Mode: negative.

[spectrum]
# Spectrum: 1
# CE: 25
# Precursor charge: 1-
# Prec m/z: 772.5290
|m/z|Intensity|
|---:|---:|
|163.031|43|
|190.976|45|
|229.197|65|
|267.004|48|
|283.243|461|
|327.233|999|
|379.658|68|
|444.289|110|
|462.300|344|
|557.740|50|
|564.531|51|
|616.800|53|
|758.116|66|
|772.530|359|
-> A weak lead: PE O-40:8, C45H76NO7P, [M-H]-. Estimated probability 0.58. Elutes at 9.1 min.
Assigned peaks: 229.197 C17H25-; 283.243 C21H31-; 327.233 C22H31O2-; 444.289 C23H43NO5P-; 462.300 C23H45NO6P-; 772.530 precursor

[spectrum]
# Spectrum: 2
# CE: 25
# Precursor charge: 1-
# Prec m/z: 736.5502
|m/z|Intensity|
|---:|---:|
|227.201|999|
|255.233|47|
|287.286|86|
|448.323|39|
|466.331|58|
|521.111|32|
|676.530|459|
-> A weak lead: PC O-30:0, C38H78NO7P, [M+HCOO]-. Estimated probability 0.70. Elutes at 9.1 min.
Assigned peaks: 227.201 C14H27O2-; 255.233 C16H31O2-; 466.331 C23H49NO6P-; 676.530 C37H75NO7P-

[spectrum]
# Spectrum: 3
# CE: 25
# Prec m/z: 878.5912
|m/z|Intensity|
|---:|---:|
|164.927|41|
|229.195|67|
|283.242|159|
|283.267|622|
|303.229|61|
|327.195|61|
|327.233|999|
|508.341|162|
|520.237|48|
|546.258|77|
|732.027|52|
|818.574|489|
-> A weak lead: PC 40:6, C48H84NO8P, [M+HCOO]-. Elutes at 9.3 min.

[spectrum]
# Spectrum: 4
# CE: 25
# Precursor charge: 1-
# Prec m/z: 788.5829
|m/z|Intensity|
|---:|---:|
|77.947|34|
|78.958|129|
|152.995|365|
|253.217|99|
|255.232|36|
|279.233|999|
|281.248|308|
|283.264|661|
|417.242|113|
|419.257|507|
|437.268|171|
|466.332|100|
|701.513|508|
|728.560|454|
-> Tentative composition C43H83NO9P-. Likely class: Glycerophospholipids. Estimated probability 0.82. The spectrum may be mixed. Elutes at 9.4 min.
Assigned peaks: 152.995 C3H6O5P-; 253.217 C16H29O2-; 279.233 C18H31O2-; 281.248 C18H33O2-; 283.264 C18H35O2-; 417.242 C21H38O6P-; 419.257 C21H40O6P-; 437.268 C21H42O7P-; 701.513 C39H74O8P-; 728.560 C41H79NO7P-

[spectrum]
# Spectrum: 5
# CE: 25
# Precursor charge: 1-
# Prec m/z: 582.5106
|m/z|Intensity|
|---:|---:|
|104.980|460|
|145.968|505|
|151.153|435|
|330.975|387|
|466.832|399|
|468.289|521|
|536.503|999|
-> Composition C35H68NO5-; not identified further. Much of the strong signal is not assigned to this ion. Elutes at 9.4 min.

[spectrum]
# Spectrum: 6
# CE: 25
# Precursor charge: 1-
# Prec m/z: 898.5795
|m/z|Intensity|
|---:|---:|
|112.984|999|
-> Composition C46H86NNaO12P-; not identified further. Another ion of the same compound would help confirm this. Elutes at 9.5 min.

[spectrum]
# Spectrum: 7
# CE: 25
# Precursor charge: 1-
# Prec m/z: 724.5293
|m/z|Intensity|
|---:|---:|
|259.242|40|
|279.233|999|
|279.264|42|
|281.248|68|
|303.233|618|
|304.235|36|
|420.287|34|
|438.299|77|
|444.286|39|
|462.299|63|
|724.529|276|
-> Ion C41H75NO7P-, likely [M-H]- of C41H76NO7P; structure open. Likely class: Glycerophospholipids. Estimated probability 0.91. Elutes at 9.5 min.
Assigned peaks: 279.233 C18H31O2-; 281.248 C18H33O2-; 303.233 C20H31O2-; 438.299 C21H45NO6P-; 462.299 C23H45NO6P-; 724.529 precursor

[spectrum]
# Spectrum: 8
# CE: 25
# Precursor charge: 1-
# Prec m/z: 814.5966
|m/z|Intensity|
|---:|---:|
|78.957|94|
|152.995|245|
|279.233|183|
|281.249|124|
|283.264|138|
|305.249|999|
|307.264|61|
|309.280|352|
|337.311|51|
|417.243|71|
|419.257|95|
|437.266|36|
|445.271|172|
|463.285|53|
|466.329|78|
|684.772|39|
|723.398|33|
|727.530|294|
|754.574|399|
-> A weak lead: PC O-36:3, C44H84NO7P, [M+HCOO]-. Estimated probability 0.55. Elutes at 9.6 min.
Assigned peaks: 152.995 C3H6O5P-; 279.233 C18H31O2-; 281.249 C18H33O2-; 283.264 C18H35O2-; 305.249 C20H33O2-; 307.264 C20H35O2-; 309.280 C20H37O2-; 337.311 C22H41O2-; 417.243 C28H33O3-; 419.257 C21H40O6P-; 445.271 C23H42O6P-; 466.329 C23H49NO6P-; 754.574 C43H81NO7P-

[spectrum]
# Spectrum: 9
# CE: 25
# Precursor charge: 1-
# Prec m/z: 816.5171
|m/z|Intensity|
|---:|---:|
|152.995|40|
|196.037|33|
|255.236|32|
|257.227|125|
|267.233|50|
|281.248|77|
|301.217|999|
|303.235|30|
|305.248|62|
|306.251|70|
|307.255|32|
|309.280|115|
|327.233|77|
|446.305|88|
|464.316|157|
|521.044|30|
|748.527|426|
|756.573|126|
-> Likely the lipid PE O-38:6 (C43H76NO7P, [M-H+HCOONa]-). Another ion of the same compound would help confirm this. Estimated probability 0.89. Elutes at 9.6 min.
Assigned peaks: 257.227 C19H29-; 267.233 C17H31O2-; 281.248 C18H33O2-; 301.217 C20H29O2-; 305.248 C20H33O2-; 309.280 C20H37O2-; 327.233 C22H31O2-; 464.316 C30H42NO3-

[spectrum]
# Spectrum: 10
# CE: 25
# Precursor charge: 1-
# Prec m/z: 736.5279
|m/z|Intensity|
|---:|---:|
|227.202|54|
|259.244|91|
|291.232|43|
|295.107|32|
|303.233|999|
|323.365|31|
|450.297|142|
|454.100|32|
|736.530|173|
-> Tentative composition C42H75NO7P-. Elutes at 9.6 min.
Assigned peaks: 227.202 C14H27O2-; 291.232 C19H31O2-; 303.233 C20H31O2-; 736.530 precursor

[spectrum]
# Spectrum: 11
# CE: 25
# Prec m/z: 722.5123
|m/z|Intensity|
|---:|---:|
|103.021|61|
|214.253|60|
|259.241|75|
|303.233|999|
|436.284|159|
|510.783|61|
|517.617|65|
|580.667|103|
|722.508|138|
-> Ion C41H73NO7P-, likely [M-H]- of C41H74NO7P; structure open. This scan alone may not settle the call. Estimated probability 0.87. Elutes at 9.6 min.
Assigned peaks: 303.233 C20H31O2-; 436.284 C21H43NO6P-; 722.508 precursor

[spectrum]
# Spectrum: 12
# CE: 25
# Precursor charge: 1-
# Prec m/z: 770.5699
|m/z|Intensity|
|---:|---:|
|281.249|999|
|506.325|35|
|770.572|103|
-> Ion C43H81NO8P-, likely [M-H]- of C43H82NO8P; structure open. Likely class: Glycerophospholipids. Estimated probability 0.97. Elutes at 9.7 min.
Ranked candidates for C43H82NO8P [M-H]-: PE-NMe2(18:1(11Z)/18:1(9Z)), CCCCCCC=CCCCCCCCCCC(=O)OCC(COP(=O)(O)OCCN(C)C)OC(=O)CCCCCCCC=CCCCCCCCC (11%); other (89%)
Assigned peaks: 281.249 C18H33O2-; 770.572 precursor

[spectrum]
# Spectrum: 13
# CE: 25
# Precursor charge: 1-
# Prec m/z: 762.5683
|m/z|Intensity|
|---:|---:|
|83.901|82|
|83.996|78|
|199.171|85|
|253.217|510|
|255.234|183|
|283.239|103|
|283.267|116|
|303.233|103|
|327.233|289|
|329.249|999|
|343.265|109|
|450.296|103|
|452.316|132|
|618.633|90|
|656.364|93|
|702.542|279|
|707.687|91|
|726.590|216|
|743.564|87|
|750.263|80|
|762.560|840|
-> Mass differences fit HCl to 726.590. Formula: undetermined. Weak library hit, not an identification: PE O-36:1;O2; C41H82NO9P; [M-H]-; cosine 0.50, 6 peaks. Elutes at 9.7 min.

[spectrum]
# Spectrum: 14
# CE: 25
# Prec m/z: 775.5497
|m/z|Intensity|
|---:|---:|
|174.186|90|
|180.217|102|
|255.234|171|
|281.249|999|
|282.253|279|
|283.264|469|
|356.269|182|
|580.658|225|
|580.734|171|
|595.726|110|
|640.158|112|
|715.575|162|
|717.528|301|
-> Ion C42H80O10P-, likely [M-H]- of C42H81O10P; structure open. Elutes at 9.8 min.

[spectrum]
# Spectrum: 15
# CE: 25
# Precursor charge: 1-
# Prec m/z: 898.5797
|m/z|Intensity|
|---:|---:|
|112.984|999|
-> Composition C46H86NNaO12P-; not identified further. Another ion of the same compound would help confirm this. Elutes at 9.8 min.

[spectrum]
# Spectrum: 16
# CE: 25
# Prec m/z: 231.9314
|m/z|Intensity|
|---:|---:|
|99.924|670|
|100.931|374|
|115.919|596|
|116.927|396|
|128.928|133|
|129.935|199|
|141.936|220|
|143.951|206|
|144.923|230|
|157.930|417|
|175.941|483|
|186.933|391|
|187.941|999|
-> Likely inorganic or metal-containing ion. Estimated probability 0.80. Elutes at 9.8 min.

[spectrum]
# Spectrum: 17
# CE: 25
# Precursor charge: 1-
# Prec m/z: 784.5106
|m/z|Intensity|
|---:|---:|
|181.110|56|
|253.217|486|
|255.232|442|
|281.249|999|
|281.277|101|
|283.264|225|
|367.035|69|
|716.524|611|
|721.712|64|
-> Likely the lipid PE 34:1 (C39H76NO8P, [M-H+HCOONa]-). Another ion of the same compound would help confirm this. Estimated probability 0.81. Elutes at 9.9 min.
Assigned peaks: 253.217 C16H29O2-; 255.232 C16H31O2-; 281.249 C18H33O2-; 283.264 C18H35O2-; 716.524 C39H75NO8P-

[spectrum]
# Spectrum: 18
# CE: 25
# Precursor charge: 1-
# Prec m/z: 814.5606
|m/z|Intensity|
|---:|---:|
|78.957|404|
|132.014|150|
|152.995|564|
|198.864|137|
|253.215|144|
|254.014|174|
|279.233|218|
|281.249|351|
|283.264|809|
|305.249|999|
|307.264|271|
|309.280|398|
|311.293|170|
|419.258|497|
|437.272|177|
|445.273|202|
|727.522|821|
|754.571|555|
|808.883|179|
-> Ion C44H81NO10P-, likely [M-H]- of C44H82NO10P; structure open. Estimated probability 0.93. Elutes at 9.9 min.
Assigned peaks: 152.995 C3H6O5P-; 279.233 C18H31O2-; 281.249 C18H33O2-; 283.264 C18H35O2-; 305.249 C20H33O2-; 307.264 C20H35O2-; 309.280 C20H37O2-; 419.258 C21H40O6P-; 437.272 C31H35NO-•; 445.273 C23H42O6P-

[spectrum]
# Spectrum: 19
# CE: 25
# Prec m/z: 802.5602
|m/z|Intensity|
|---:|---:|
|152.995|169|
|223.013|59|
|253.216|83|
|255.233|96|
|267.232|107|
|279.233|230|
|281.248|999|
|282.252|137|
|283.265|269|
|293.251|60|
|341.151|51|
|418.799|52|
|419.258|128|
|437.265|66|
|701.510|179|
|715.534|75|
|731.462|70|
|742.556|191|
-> Ion C43H81NO10P-, likely [M-H]- of C43H82NO10P; structure open. Estimated probability 0.92. Elutes at 9.9 min.
Ranked candidates for C43H82NO10P [M-H]-: CCCCCCCCC=CCCCCCCCC(=O)OC(COC(=O)CCCCCCCCCCCCCCCCC)COP(=O)(O)OCCNCC(=O)O (30%); CCCCCCCCC=CCCCCCCCC(=O)OC(COC(=O)CCCCCCCCCCCCCCCCC)COP(=O)(O)OCC(NC)C(=O)O (4%); PT(18:0/18:1(9Z)), CCCCCCCCC=CCCCCCCCC(=O)OC(COC(=O)CCCCCCCCCCCCCCCCC)COP(=O)(O)OC(C)C(N)C(=O)O (3%); other (63%)
Assigned peaks: 253.216 C16H29O2-; 255.233 C16H31O2-; 279.233 C18H31O2-; 281.248 C18H33O2-; 283.265 C18H35O2-; 341.151 C17H26O5P-

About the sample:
MS platform: Thermo Q Exactive Orbitrap
Preparation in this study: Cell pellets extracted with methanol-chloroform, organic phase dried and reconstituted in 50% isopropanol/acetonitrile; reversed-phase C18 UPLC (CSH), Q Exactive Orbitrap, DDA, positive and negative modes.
Run type: pooled QC
Method: negative ion mode
Sample metadata: material: Renal cancer cells (RCC4); chromatography: Reversed phase; ACQUITY UPLC CSH C18 (150 x 2.1mm,1.7um); sample source: Renal cancer cells (RCC4) Factor Value[Ion
Dataset: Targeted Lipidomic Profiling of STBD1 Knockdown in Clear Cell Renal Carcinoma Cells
